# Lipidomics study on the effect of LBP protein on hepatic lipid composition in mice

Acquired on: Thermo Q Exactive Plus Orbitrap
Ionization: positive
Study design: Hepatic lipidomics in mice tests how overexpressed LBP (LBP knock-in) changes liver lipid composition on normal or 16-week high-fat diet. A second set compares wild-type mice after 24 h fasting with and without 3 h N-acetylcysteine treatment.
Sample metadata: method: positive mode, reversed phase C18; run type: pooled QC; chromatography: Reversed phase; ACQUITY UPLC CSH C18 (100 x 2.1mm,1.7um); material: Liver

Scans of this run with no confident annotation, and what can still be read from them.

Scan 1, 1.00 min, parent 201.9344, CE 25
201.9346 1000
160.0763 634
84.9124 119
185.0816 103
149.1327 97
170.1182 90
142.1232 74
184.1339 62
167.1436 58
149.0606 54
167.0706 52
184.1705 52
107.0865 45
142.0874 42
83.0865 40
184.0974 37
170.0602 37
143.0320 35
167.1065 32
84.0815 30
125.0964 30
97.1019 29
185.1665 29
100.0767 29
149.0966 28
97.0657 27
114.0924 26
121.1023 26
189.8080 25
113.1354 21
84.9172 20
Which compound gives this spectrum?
Formula: undetermined. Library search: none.

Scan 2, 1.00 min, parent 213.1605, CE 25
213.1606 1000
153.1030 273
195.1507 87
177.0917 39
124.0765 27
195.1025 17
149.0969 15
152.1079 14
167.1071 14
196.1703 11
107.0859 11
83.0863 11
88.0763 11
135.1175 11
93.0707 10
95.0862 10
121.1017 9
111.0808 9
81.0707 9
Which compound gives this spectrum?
Ion C11H21N2O2+, likely [M+H]+ of C11H20N2O2; structure open. (p = 0.85) The spectrum may be mixed.
Peak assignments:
  107.0859 C8H11+
  124.0765 C7H10NO+ (C4H11NO lost)
  149.0969 C10H13O+ (CH8N2O lost)
  152.1079 C9H14NO+ (C2H7NO lost)
  153.1030 C8H13N2O+ (C3H8O lost)
  167.1071 C10H15O2+ (CH6N2 lost)
  195.1507 C11H19N2O+ (H2O lost)
  213.1606 C11H21N2O2+ (precursor)
Ranked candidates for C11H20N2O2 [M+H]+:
  CC(O)CCN1CCCC2C(=O)NCC21 (36%)
  CC(O)CCN1CCN2C(=O)CCC2C1 (5%)
  CC(CO)CN1CCCC2C(=O)NCC21 (3%)
  other (56%)

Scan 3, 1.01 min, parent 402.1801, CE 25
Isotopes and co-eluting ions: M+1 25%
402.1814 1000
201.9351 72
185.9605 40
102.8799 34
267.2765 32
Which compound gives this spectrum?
The ion is C19H29KN3O4+. Another ion of the same compound would help confirm this.

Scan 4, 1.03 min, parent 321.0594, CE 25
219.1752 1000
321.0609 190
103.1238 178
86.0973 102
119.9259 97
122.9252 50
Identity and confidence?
Fragments with one fitting formula: 103.1238 C5H15N2+, 86.0973 C5H12N+. Formula: undetermined. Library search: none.

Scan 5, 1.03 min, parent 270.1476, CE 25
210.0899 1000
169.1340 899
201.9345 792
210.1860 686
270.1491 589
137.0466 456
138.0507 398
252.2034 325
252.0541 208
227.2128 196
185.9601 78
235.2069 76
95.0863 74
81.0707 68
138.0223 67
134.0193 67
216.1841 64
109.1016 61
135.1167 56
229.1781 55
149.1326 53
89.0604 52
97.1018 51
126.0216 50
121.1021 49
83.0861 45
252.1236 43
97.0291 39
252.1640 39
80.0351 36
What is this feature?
Fragments with one fitting formula: 109.1016 C8H13+, 97.1018 C7H13+, 95.0863 C7H11+, 89.0604 C4H9O2+, 81.0707 C6H9+. Formula: undetermined. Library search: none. The spectrum may be mixed.

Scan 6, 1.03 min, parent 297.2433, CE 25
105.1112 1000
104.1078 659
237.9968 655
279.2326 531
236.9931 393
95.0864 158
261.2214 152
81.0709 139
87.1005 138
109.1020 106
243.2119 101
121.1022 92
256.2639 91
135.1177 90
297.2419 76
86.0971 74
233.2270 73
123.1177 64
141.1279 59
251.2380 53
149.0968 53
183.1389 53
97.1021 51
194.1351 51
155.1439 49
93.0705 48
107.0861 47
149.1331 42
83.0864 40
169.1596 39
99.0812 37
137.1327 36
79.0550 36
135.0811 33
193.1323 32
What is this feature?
Tentative composition C18H33O3+. Much of the strong signal is not assigned to this ion. The spectrum may be mixed.

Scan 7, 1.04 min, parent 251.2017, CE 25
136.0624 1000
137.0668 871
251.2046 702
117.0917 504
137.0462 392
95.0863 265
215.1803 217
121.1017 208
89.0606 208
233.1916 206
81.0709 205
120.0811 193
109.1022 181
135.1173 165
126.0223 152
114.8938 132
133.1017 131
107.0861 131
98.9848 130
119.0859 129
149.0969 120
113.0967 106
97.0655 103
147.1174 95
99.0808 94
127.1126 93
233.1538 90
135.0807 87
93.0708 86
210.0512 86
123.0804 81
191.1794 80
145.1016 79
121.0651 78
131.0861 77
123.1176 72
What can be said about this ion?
Fragments with one fitting formula: 147.1174 C11H15+, 135.1173 C10H15+, 133.1017 C10H13+, 127.1126 C8H15O+, 123.1176 C9H15+, 121.1017 C9H13+, 119.0859 C9H11+, 109.1022 C8H13+, 107.0861 C8H11+, 97.0655 C6H9O+, 95.0863 C7H11+, 93.0708 C7H9+, 89.0606 C4H9O2+, 81.0709 C6H9+. Formula: undetermined. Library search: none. The spectrum may be mixed.

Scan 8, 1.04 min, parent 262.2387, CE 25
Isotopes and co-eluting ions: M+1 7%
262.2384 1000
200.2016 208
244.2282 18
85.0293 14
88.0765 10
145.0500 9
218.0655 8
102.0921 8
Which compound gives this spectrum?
[M+H]+ of C14H31NO3; best candidate, uncertain: 2-[2-(2-hydroxyethoxy)ethyl-octylamino]ethanol, CCCCCCCCN(CCO)CCOCCO. Likely class: Organonitrogen compounds. (p = 0.68).
Peak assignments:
  85.0293 C4H5O2+
  88.0765 C4H10NO+
  200.2016 C12H26NO+ (C2H6O2 lost)
  244.2282 C14H30NO2+ (H2O lost)
  262.2384 C14H32NO3+ (precursor)
Ranked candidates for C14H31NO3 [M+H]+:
  2-[2-(2-hydroxyethoxy)ethyl-octylamino]ethanol, CCCCCCCCN(CCO)CCOCCO (68%)
  other (32%)

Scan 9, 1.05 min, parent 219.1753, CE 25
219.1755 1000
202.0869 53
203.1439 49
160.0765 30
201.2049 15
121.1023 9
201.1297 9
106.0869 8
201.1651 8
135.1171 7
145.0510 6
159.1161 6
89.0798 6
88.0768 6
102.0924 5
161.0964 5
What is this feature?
Fragments with one fitting formula: 121.1023 C9H13+. Formula: undetermined. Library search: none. The spectrum may be mixed.

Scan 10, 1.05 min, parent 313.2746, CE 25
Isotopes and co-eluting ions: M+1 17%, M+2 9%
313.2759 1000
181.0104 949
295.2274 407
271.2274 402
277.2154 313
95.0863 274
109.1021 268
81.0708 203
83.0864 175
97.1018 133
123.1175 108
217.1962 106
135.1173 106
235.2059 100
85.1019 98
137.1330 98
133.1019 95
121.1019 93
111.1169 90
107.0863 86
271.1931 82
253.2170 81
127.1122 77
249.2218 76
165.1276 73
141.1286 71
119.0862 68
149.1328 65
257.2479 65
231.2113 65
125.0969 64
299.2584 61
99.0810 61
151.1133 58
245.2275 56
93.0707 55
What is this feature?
The ion is C19H37O3+. This scan alone may not settle the call.

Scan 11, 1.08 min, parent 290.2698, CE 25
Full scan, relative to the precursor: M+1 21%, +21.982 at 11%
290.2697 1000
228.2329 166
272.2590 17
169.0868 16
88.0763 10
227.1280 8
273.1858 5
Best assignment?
The ion is C16H36NO3+.

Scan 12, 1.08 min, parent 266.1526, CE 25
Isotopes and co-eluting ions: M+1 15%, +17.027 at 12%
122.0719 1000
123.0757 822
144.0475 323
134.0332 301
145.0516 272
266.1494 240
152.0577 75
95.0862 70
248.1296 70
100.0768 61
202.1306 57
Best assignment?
The ion is C13H25KNO2+. Another ion of the same compound would help confirm this.

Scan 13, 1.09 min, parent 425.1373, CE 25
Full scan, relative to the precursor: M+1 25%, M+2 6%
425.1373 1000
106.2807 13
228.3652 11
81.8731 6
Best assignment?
Tentative composition C22H26KO6+. Another ion of the same compound would help confirm this.

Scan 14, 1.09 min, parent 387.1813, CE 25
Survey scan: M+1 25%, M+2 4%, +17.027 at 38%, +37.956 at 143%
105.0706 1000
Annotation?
Tentative composition C22H27O6+. (p = 0.86).
Peak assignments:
  105.0706 C8H9+

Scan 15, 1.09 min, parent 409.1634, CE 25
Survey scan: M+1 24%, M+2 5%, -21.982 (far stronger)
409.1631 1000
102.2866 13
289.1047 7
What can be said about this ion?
Tentative composition C22H26NaO6+. This scan alone may not settle the call.

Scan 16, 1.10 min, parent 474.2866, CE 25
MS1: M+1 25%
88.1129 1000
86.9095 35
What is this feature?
Tentative composition C27H40NO6+. This scan alone may not settle the call. (p = 0.89).
Peak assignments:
  88.1129 C5H14N+
